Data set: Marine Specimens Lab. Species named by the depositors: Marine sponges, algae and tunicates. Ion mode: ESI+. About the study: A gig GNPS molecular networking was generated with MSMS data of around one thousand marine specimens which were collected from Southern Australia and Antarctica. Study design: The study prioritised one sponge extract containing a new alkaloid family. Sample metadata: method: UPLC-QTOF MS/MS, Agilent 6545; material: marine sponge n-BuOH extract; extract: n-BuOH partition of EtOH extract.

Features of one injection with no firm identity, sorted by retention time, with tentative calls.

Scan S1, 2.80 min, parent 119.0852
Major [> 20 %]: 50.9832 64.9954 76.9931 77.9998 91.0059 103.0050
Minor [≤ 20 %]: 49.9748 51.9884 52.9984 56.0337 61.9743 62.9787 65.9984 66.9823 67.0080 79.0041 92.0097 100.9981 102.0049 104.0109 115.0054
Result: Composition C9H11+; not identified further. A better scan would help confirm this. Some main peaks are unassigned, so the spectrum may be mixed.

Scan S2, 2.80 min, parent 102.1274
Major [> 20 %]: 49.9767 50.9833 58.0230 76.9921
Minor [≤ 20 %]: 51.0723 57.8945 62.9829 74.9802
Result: Tentative composition C6H16N+. Some main peaks are unassigned, so the spectrum may be mixed.

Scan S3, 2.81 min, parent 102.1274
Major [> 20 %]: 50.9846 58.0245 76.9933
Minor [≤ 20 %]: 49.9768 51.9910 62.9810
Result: Tentative composition C6H16N+. Some main peaks are unassigned, so the spectrum may be mixed.

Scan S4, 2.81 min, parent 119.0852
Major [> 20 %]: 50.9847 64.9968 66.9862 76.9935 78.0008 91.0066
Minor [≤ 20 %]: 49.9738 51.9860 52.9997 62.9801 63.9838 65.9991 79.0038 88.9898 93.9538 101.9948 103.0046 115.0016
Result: Composition C9H11+; not identified further. A better scan would help confirm this. Some main peaks are unassigned, so the spectrum may be mixed.

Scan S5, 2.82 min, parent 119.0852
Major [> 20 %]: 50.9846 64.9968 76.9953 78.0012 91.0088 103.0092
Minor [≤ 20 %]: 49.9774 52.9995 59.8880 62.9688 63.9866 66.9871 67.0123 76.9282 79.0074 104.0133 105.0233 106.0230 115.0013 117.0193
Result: Composition C9H11+; not identified further. A better scan would help confirm this. Some main peaks are unassigned, so the spectrum may be mixed.

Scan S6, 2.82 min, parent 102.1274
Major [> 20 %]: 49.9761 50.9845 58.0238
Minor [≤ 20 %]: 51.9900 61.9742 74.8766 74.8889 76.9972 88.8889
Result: Tentative composition C6H16N+. Some main peaks are unassigned, so the spectrum may be mixed.

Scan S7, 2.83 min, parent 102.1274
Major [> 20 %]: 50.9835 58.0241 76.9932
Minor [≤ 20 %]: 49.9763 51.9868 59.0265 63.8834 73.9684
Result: Tentative composition C6H16N+. Some main peaks are unassigned, so the spectrum may be mixed.

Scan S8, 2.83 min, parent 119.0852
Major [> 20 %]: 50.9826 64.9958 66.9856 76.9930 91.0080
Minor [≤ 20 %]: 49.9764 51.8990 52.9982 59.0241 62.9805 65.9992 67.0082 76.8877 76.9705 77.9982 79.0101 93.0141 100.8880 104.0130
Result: Composition C9H11+; not identified further. A better scan would help confirm this. Some main peaks are unassigned, so the spectrum may be mixed.

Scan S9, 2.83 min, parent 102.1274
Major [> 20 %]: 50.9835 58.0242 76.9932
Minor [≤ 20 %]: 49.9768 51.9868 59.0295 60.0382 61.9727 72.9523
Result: Tentative composition C6H16N+. Some main peaks are unassigned, so the spectrum may be mixed.

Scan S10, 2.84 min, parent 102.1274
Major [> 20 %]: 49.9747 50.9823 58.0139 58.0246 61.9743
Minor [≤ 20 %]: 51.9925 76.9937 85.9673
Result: Tentative composition C6H16N+. Some main peaks are unassigned, so the spectrum may be mixed.

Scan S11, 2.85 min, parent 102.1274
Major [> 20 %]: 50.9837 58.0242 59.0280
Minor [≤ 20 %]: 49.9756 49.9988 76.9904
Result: Tentative composition C6H16N+. Some main peaks are unassigned, so the spectrum may be mixed.

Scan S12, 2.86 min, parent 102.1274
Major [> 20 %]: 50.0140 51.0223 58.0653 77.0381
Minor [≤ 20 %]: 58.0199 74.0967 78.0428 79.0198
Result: Likely formula C6H15N ([M+H]+, ion C6H16N+).

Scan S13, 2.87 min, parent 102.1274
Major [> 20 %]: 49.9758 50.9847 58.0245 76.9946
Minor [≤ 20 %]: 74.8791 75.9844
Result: Tentative composition C6H16N+. Some main peaks are unassigned, so the spectrum may be mixed.

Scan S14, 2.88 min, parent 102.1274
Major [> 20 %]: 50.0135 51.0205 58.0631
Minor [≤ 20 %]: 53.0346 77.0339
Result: Composition C6H16N+; not identified further. A better scan would help confirm this. Some main peaks are unassigned, so the spectrum may be mixed.

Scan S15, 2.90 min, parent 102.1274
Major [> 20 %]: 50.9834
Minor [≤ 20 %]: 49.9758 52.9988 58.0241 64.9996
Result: Tentative composition C6H16N+. Some main peaks are unassigned, so the spectrum may be mixed.

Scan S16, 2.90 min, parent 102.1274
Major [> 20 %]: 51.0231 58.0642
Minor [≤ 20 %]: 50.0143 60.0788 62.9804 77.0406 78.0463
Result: Likely formula C6H15N ([M+H]+, ion C6H16N+).

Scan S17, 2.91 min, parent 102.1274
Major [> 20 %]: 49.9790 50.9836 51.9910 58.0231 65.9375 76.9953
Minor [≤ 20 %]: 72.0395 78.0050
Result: Tentative composition C6H16N+. Some main peaks are unassigned, so the spectrum may be mixed.

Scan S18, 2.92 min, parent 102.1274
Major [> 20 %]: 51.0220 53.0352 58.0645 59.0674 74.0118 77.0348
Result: Composition C6H16N+; not identified further. A better scan would help confirm this.

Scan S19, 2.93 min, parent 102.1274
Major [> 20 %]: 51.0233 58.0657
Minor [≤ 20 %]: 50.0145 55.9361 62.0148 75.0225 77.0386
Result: Likely formula C6H15N ([M+H]+, ion C6H16N+). (p = 0.88).
Structure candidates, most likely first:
Triethylamine, CCN(CC)CC as [M+H]+ 0.41
trimethyl(propyl)azanium, CCC[N+](C)(C)C as [M]+ 0.06
N,N-dimethylbutylamine, CCCCN(C)C as [M+H]+ 0.05
hexylamine, CCCCCCN as [M+H]+ 0.03
none of these 0.45
Peak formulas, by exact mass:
58.0657: C3H8N+ loss of C3H8

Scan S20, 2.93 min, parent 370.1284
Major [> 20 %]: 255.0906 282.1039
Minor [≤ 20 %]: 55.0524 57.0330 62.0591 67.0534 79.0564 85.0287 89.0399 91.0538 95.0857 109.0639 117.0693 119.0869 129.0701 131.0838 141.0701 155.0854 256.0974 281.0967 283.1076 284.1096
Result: Small ions: 155.0854 C12H11+, 129.0701 C10H9+, 95.0857 C7H11+, 57.0330 C3H5O+.

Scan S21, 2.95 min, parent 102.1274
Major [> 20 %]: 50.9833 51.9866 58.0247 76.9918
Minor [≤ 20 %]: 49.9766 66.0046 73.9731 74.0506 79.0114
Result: Tentative composition C6H16N+. Some main peaks are unassigned, so the spectrum may be mixed.

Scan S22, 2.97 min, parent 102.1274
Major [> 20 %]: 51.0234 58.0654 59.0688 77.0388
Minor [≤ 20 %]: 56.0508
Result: Likely formula C6H15N ([M+H]+, ion C6H16N+).
